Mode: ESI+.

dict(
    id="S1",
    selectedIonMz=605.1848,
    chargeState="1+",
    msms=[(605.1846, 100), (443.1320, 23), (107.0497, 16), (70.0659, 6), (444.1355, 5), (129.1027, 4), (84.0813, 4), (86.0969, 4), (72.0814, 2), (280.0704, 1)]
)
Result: Fragments with one fitting formula: 129.1027 C6H13N2O+, 107.0497 C7H7O+, 86.0969 C5H12N+, 84.0813 C5H10N+, 72.0814 C4H10N+. RT = 7.7 min

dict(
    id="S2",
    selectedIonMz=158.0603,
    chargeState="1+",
    msms=[(130.0656, 100, "C9H8N+ loss of CO"), (158.0605, 89, "C10H8NO+ (precursor)"), (131.0498, 19, "C9H7O+ loss of HCN"), (131.0858, 19), (103.0547, 18, "C8H7+ loss of C2HNO"), (91.0549, 14, "C7H7+ loss of C3HNO"), (112.0762, 14), (70.0660, 13), (131.0692, 11), (72.0452, 10)]
)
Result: Tentative composition C10H8NO+. Possibly formed in the source. (p = 0.86). RT = 7.7 min

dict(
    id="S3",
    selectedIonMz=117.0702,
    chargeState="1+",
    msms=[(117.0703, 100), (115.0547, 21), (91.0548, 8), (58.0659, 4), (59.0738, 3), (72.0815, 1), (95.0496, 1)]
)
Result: Composition C9H9+; not identified further. RT = 7.7 min

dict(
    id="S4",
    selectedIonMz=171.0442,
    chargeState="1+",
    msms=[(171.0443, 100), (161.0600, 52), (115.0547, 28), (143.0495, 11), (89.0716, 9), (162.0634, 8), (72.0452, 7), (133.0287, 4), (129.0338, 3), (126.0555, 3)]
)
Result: Composition C11H7O2+; not identified further. RT = 7.7 min

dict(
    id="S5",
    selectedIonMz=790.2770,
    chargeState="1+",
    msms=[(225.0761, 100, "C11H13O5+"), (179.0706, 89, "C10H11O3+"), (189.0550, 76, "C11H9O3+"), (91.0549, 76, "C7H7+"), (145.0651, 73, "C10H9O+"), (207.0656, 35, "C11H11O4+"), (117.0704, 19, "C9H9+"), (404.1560, 18, "C17H26NO10+"), (226.0794, 12), (161.0600, 10, "C10H9O2+")]
)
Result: Ion C34H48NO20+, likely [2M+NH4]+ of C17H22O10; structure open. Another ion of the same compound would help confirm this. (p = 0.74). RT = 7.7 min

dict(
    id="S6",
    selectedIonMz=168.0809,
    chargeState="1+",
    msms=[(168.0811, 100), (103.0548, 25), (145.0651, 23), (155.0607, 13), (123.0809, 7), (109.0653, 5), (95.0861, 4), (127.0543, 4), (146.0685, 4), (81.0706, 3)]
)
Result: Fragments with one fitting formula: 127.0543 C10H7+, 103.0548 C8H7+. RT = 7.7 min

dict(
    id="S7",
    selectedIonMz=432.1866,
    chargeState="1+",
    msms=[(253.0980, 100), (89.0604, 90, "C4H9O2+"), (415.2548, 70), (271.1080, 46), (107.0497, 41, "C7H7O+"), (133.0863, 40, "C6H13O3+"), (86.0971, 38, "C5H12N+"), (70.0659, 36, "C4H8N+"), (85.0292, 34, "C4H5O2+"), (432.1849, 33, "C19H30NO10+ (precursor)")]
)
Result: Tentative composition C19H30NO10+. This scan alone may not settle the call. (p = 0.79). RT = 7.7 min

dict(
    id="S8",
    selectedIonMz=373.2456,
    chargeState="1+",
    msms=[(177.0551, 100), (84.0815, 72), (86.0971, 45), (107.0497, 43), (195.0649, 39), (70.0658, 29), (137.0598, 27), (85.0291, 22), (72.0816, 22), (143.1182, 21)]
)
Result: Fragments with one fitting formula: 143.1182 C7H15N2O+, 107.0497 C7H7O+, 86.0971 C5H12N+, 85.0291 C4H5O2+, 84.0815 C5H10N+, 72.0816 C4H10N+, 70.0658 C4H8N+. RT = 7.7 min

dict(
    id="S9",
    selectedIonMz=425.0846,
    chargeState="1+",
    msms=[(425.0853, 100, "C20H18NaO9+ (precursor)"), (263.0324, 13, "C14H8NaO4+ loss of C6H10O5"), (264.0363, 3), (408.0945, 1), (351.7899, 1), (119.0618, 1), (88.0461, 1), (66.9713, 1)]
)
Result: Tentative composition C20H18NaO9+. (p = 0.63). RT = 7.7 min.
Possible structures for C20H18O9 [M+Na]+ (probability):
- Alizarin-2-glucopyranoside, O=C1c2ccccc2C(=O)c2c1ccc(OC1OC(CO)C(O)C(O)C1O)c2O (0.26)
- O=C1c2cccc(O)c2C(=O)c2c(OC3OC(CO)C(O)C(O)C3O)cccc21 (0.05)
- something else (0.69)

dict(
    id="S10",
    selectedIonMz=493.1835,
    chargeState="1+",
    msms=[(181.0499, 100, "C9H9O4+"), (403.1406, 13, "C21H23O8+ loss of C2H6N2O2"), (493.1772, 11), (182.0535, 11), (70.0658, 11, "C4H8N+"), (193.0859, 9, "C11H13O3+"), (86.0969, 9, "C5H12N+"), (107.0495, 9, "C7H7O+"), (137.0597, 8, "C8H9O2+"), (221.0803, 7)]
)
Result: Tentative composition C23H29N2O10+. This scan alone may not settle the call. (p = 0.73). RT = 7.7 min

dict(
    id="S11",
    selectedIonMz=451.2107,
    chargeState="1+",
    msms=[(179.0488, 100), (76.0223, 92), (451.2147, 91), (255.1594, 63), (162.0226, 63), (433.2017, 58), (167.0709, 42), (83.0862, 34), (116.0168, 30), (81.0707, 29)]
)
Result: Mass differences fit H2O to 433.2017. Fragments with one fitting formula: 167.0709 C9H11O3+, 83.0862 C6H11+, 81.0707 C6H9+. RT = 7.7 min

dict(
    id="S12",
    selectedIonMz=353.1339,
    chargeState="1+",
    msms=[(175.0870, 100, "C10H11N2O+ loss of C6H10O6"), (309.1450, 54, "C15H21N2O5+ loss of CO2"), (353.1349, 46, "C16H21N2O7+ (precursor)"), (137.0601, 23, "C8H9O2+"), (147.0920, 23, "C9H11N2+"), (72.0816, 16, "C4H10N+"), (291.1344, 16, "C15H19N2O4+ loss of CH2O3"), (159.0920, 16, "C10H11N2+ loss of C6H10O7"), (217.1551, 13), (189.1027, 13, "C11H13N2O+ loss of C5H8O6")]
)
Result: Likely Cc1cc2nc(C(=O)O)c(=O)n(CC(O)C(O)C(O)CO)c2cc1C (C16H20N2O7, [M+H]+). (p = 0.71). RT = 7.7 min.
Possible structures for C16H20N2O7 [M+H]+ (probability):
- Cc1cc2nc(C(=O)O)c(=O)n(CC(O)C(O)C(O)CO)c2cc1C (0.71)
- something else (0.29)

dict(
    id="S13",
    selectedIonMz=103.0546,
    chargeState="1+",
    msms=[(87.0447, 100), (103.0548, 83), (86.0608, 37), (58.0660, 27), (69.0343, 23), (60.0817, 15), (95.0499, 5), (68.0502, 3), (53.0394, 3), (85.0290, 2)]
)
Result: No confident match or formula. RT = 7.7 min

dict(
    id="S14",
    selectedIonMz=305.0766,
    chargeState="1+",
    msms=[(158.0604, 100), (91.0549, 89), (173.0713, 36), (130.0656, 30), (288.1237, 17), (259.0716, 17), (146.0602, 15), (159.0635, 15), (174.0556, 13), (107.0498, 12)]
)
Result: Mass differences fit CH2O2 to 259.0716. Candidate ion formulas, none certain: C14H13N2O6+, score 0.78; C15H14FN2O2S+, score 0.09. If right, neutral C14H12N2O6, [M+H]+. Assuming C14H13N2O6+: fragments: 259.0716 C13H11N2O4+, 174.0556 C10H8NO2+, 173.0713 C10H9N2O+, 158.0604 C10H8NO+, 146.0602 C9H8NO+, 130.0656 C9H8N+, 107.0498 C7H7O+, 91.0549 C7H7+. RT = 7.8 min

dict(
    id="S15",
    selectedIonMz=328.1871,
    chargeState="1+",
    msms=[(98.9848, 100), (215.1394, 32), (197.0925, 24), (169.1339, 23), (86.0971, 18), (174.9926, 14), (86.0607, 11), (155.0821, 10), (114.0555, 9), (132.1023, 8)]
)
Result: Fragments with one fitting formula: 169.1339 C9H17N2O+, 155.0821 C7H11N2O2+, 132.1023 C6H14NO2+, 114.0555 C5H8NO2+, 86.0971 C5H12N+, 86.0607 C4H8NO+. RT = 7.8 min

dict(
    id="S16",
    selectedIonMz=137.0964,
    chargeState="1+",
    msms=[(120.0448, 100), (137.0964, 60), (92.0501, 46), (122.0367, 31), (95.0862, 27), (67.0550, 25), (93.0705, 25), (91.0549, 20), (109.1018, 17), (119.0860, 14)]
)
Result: Composition C9H13O+; not identified further. RT = 7.8 min

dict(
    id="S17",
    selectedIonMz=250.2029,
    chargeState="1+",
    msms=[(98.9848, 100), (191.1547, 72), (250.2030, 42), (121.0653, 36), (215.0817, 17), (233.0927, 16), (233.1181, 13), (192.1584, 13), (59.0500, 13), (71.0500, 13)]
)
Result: Not annotated. RT = 7.8 min

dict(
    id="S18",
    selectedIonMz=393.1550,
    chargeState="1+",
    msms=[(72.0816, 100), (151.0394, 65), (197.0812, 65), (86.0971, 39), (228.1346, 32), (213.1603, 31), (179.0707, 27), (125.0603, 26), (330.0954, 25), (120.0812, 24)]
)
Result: The ion at 197.0812 would be the monomer if this is a proton-bound dimer. Fragments with one fitting formula: 151.0394 C8H7O3+, 125.0603 C7H9O2+, 120.0812 C8H10N+, 86.0971 C5H12N+. RT = 7.8 min

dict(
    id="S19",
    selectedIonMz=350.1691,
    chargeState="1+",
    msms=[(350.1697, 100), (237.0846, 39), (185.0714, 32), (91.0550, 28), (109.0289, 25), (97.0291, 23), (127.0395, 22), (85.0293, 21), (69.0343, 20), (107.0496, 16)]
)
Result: Fragments with one fitting formula: 127.0395 C6H7O3+, 109.0289 C6H5O2+, 107.0496 C7H7O+, 97.0291 C5H5O2+, 91.0550 C7H7+. RT = 7.8 min

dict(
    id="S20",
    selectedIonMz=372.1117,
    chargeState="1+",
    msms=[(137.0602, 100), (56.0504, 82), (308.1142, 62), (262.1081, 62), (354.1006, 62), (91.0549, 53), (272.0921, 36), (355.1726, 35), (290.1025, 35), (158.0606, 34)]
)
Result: Fragments with one fitting formula: 137.0602 C8H9O2+, 91.0549 C7H7+. RT = 7.8 min

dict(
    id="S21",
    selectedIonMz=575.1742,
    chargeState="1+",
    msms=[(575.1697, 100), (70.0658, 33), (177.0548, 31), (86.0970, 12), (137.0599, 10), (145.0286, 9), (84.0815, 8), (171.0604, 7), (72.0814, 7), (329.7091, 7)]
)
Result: Fragments with one fitting formula: 86.0970 C5H12N+, 84.0815 C5H10N+, 72.0814 C4H10N+, 70.0658 C4H8N+. RT = 7.8 min

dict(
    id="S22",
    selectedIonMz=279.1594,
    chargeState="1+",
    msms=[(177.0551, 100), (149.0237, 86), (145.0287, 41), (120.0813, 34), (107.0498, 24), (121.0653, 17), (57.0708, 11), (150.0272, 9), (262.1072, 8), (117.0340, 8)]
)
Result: Candidate ion formulas, none certain: C16H23O4+, score 0.68. If right, neutral C16H22O4, [M+H]+. Assuming C16H23O4+: fragment formulas: 177.0551 C10H9O3+, 149.0237 C8H5O3+, 145.0287 C9H5O2+, 121.0653 C8H9O+, 117.0340 C8H5O+, 107.0498 C7H7O+, 57.0708 C4H9+. RT = 7.8 min

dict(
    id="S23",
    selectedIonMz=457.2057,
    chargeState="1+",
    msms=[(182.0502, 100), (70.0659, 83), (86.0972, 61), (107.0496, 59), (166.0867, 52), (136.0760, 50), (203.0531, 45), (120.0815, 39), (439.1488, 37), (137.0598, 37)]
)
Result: Fragments with one fitting formula: 136.0760 C8H10NO+, 120.0815 C8H10N+, 107.0496 C7H7O+, 86.0972 C5H12N+. RT = 7.8 min

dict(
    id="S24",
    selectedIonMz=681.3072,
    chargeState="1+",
    msms=[(681.3087, 100, "C28H46N6NaO12+ (precursor)"), (407.1912, 27), (453.1967, 20), (278.1483, 17, "C12H21N3NaO3+"), (435.1864, 13), (552.2650, 12, "C23H39N5NaO9+ loss of C5H7NO3"), (506.2595, 10), (225.0849, 8, "C8H14N2NaO4+"), (324.1528, 8, "C10H22N5O7+"), (408.1941, 7)]
)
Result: Ion C28H46N6NaO12+, likely [M+Na]+ of C28H46N6O12; structure open. (p = 0.82). RT = 7.8 min

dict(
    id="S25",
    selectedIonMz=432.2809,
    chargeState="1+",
    msms=[(89.0603, 100, "C4H9O2+ from *CCOCCO"), (415.2547, 65, "C18H39O10+ loss of NH3"), (133.0863, 41, "C6H13O3+ from *CCOCCOCCO"), (416.2581, 15), (432.2814, 15, "C18H42NO10+ (precursor)"), (177.1125, 13, "C8H17O4+ from *CCOCCOCCOCCO"), (87.0448, 6, "C4H7O2+"), (107.0708, 4, "C4H11O3+ from *OCCOCCO"), (90.0636, 4), (221.1388, 3)]
)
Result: Likely Nonaethylene glycol, OCCOCCOCCOCCOCCOCCOCCOCCOCCO (C18H38O10, [M+NH4]+). (p = 0.86). RT = 7.8 min.
Possible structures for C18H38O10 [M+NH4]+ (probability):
- Nonaethylene glycol, OCCOCCOCCOCCOCCOCCOCCOCCOCCO (0.86)
- something else (0.14)

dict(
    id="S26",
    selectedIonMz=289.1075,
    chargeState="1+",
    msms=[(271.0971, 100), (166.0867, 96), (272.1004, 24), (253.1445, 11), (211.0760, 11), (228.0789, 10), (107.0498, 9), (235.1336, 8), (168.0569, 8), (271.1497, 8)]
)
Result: Ion C16H17O5+, likely [M+H]+ of C16H16O5; structure open. Some main peaks are unassigned, so the spectrum may be mixed. RT = 7.8 min

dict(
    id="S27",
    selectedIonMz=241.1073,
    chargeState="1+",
    msms=[(223.0606, 100), (81.0342, 57, "C5H5O+ loss of C7H12O4"), (91.0549, 55, "C7H7+ loss of C5H10O5"), (127.0758, 47, "C7H11O2+ loss of C5H6O3"), (93.0373, 44), (145.0653, 43, "C10H9O+ loss of C2H8O4"), (179.0708, 38, "C10H11O3+ loss of C2H6O2"), (189.0550, 33, "C11H9O3+ loss of CH8O2"), (224.1281, 32), (183.0659, 24, "C9H11O4+ loss of C3H6O")]
)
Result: Tentative composition C12H17O5+. (p = 0.65). RT = 7.8 min

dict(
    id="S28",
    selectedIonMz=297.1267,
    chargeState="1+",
    msms=[(107.0497, 100, "C7H7O+ loss of C7H14N2O2S"), (104.0534, 86, "C4H10NS+ loss of C10H11NO3"), (120.0813, 66, "C8H10N+ loss of C6H11NO3S"), (137.0601, 58, "C8H9O2+ loss of C6H12N2OS"), (165.0246, 48, "C8H7NOS+•"), (91.0548, 43, "C7H7+"), (208.0430, 39, "C10H10NO2S+ loss of C4H11NO"), (251.1764, 34), (279.1699, 32), (56.0504, 30, "C3H6N+")]
)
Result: [M+H]+ of C14H20N2O3S; a weak lead is H-Met-Phe-OH, CSCCC(N)C(=O)NC(Cc1ccccc1)C(=O)O or something close to it. Class: Carboxylic acids and derivatives. This scan alone may not settle the call. (p = 0.54). RT = 7.9 min

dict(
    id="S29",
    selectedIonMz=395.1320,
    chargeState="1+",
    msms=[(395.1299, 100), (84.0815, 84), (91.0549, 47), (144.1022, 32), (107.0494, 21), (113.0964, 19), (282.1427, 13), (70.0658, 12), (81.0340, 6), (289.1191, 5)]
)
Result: Fragments with one fitting formula: 144.1022 C7H14NO2+, 113.0964 C7H13O+, 107.0494 C7H7O+, 91.0549 C7H7+, 84.0815 C5H10N+, 81.0340 C5H5O+, 70.0658 C4H8N+. RT = 7.9 min

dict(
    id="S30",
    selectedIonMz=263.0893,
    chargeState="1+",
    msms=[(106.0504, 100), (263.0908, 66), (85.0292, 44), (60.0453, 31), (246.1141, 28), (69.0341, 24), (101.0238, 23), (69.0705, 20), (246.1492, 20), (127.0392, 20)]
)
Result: Composition C12H16NaO5+; not identified further. Another ion of the same compound would help confirm this. RT = 7.9 min

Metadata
Source: Cyrtopodium glutiniferum
Acquired on: Q Exactive Plus
Preparation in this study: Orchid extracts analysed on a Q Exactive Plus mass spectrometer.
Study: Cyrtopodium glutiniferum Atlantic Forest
